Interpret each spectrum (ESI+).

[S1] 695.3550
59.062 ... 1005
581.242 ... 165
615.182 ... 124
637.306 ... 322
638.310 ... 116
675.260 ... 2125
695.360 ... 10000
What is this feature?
Best ion formula, uncertain: C35H57N2O8P2+. Another ion of the same compound would help confirm this. RT 2.6 min.

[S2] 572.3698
104.107 ... 305 = C5H14NO+
146.981 ... 188 = C2H5NaO4P+
367.319 ... 198
469.267 ... 58
503.253 ... 334
513.294 ... 4241 = C25H47NaO7P+ loss of C3H9N
532.378 ... 113
550.383 ... 637
562.326 ... 1555
570.547 ... 89
572.367 ... 10000 = C28H56NNaO7P+ precursor
Identity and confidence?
C28H56NNaO7P+; most likely C28H56NO7P as [M+Na]+. No structure assigned. Likely class: Glycerophospholipids. Estimated probability 0.86. RT 2.6 min.

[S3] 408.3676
89.060 ... 1227
133.086 ... 1829
149.023 ... 480
151.096 ... 418 = C6H15O4+
177.111 ... 555
195.122 ... 10000 = C8H19O5+
391.284 ... 137
391.342 ... 4656 = C22H47O5+ loss of NH3
408.368 ... 2876 = C22H50NO5+ precursor
What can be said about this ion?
[M+NH4]+ of C22H46O5; a weak lead is 2-[2-[2-(2-tetradecoxyethoxy)ethoxy]ethoxy]ethanol, CCCCCCCCCCCCCCOCCOCCOCCOCCO or something close to it. Likely class: Organooxygen compounds. Estimated probability 0.51. RT 2.7 min.
Possible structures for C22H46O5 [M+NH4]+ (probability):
2-[2-[2-(2-tetradecoxyethoxy)ethoxy]ethoxy]ethanol, CCCCCCCCCCCCCCOCCOCCOCCOCCO (0.51)
none of these (0.49)

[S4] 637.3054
337.024 ... 592
393.087 ... 598 = C15H23O8P2+
469.118 ... 374 = C21H27O8P2+ loss of C12H24
525.181 ... 1979 = C25H35O8P2+ loss of C8H16
531.273 ... 101
581.244 ... 6729 = C29H43O8P2+ loss of C4H8
635.270 ... 87
637.305 ... 10000 = C33H51O8P2+ precursor
Best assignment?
Best ion formula, uncertain: C33H51O8P2+. Another ion of the same compound would help confirm this. Estimated probability 0.76. RT 2.6 min.

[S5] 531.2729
81.032 ... 84
111.045 ... 96
115.056 ... 97
117.069 ... 143
119.085 ... 7632 = C9H11+
133.064 ... 1223 = C9H9O+
135.080 ... 182
149.025 ... 81
195.122 ... 2156 = C8H19O5+
235.146 ... 262
237.163 ... 78
243.102 ... 165
263.128 ... 936 = C15H19O4+
279.125 ... 90
307.117 ... 467 = C16H19O6+
391.341 ... 1831
397.199 ... 768 = C24H29O5+ loss of C9H10O
408.370 ... 984
411.182 ... 695 = C24H27O6+ loss of C9H12
529.580 ... 105
531.276 ... 10000 = C33H39O6+ precursor
Which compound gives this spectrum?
Best ion formula, uncertain: C33H39O6+. Another ion of the same compound would help confirm this. Estimated probability 0.79. RT 2.7 min.

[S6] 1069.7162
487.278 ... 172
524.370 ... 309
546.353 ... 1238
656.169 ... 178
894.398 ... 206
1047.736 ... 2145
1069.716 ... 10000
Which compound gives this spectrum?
Best ion formula, uncertain: C52H108N2NaO14P2+. RT 2.3 min.

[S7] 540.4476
89.060 ... 367
133.086 ... 1070
177.112 ... 486
221.139 ... 127
239.149 ... 124
283.175 ... 163
327.202 ... 4600 = C14H31O8+
523.421 ... 727 = C28H59O8+ loss of NH3
538.719 ... 68
540.449 ... 10000 = C28H62NO8+ precursor
Which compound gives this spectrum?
C28H62NO8+; most likely C28H58O8 as [M+NH4]+. No structure assigned. Estimated probability 0.87. RT 2.4 min.
Possible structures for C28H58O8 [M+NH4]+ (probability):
CCCCCCCCCCCCCCOCCOCCOCCOCCOCCOCCOCCO (0.26)
CCCCCCCCCCCCC(C)OCCOCCOCCOCCOCCOCCOCCO (in silico) (0.06)
none of these (0.68)

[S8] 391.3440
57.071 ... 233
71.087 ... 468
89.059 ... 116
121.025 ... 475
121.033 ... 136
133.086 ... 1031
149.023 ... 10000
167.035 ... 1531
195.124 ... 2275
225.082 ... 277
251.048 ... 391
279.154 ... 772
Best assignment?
The ion is C22H47O5+. This scan alone may not settle the call. RT 2.7 min.

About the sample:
Organism or sample type: Mus musculus
Time: 10 months
Material: plasma
Treatment: maternal Western high-fat diet, no BPA
Project: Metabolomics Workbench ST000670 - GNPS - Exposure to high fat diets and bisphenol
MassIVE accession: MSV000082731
